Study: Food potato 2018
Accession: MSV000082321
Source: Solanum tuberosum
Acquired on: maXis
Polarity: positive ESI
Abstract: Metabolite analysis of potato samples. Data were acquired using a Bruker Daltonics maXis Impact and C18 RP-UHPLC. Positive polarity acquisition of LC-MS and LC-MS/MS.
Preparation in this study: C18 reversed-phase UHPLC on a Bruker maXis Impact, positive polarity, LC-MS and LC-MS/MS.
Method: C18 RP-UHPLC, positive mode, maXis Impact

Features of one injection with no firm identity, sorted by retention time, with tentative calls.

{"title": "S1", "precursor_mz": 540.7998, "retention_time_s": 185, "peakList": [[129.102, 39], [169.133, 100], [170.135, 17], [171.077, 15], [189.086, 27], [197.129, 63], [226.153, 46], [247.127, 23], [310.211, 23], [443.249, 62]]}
No confident formula. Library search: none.

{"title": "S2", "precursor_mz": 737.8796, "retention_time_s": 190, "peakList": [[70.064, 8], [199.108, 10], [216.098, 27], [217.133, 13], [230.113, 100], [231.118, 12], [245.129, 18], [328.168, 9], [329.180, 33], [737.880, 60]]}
By mass alone: 70.064 C4H8N+. No confident formula. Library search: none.

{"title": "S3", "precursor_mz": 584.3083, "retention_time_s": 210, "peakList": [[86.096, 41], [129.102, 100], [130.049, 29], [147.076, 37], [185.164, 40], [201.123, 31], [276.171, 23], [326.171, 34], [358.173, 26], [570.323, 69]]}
By mass alone: 86.096 C5H12N+. No confident formula. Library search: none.

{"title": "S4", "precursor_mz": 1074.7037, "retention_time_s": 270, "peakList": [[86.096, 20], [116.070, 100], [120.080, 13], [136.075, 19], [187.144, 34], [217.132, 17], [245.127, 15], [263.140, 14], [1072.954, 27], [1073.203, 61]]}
By mass alone: 120.080 C8H10N+, 116.070 C5H10NO2+, 86.096 C5H12N+. No confident formula. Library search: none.

{"title": "S5", "precursor_mz": 654.3317, "retention_time_s": 495, "peakList": [[337.023, 12], [393.084, 19, "C15H23O8P2+"], [525.181, 24, "C25H35O8P2+"], [526.182, 6], [581.244, 100, "C29H43O8P2+"], [582.246, 30], [583.247, 6], [637.306, 83, "C33H51O8P2+"], [638.307, 29], [639.310, 6]]}
Best ion formula, uncertain: C33H54NO8P2+. The call may need more than this one scan. (p = 0.57).
Candidates for C33H50O8P2 [M+NH4]+, with the chance of each: CC(C)(C)c1ccc(OP2(=O)OCC3(CO2)COP(=O)(Oc2ccc(C(C)(C)C)cc2C(C)(C)C)OC3)c(C(C)(C)C)c1: 30%; not listed: 70%
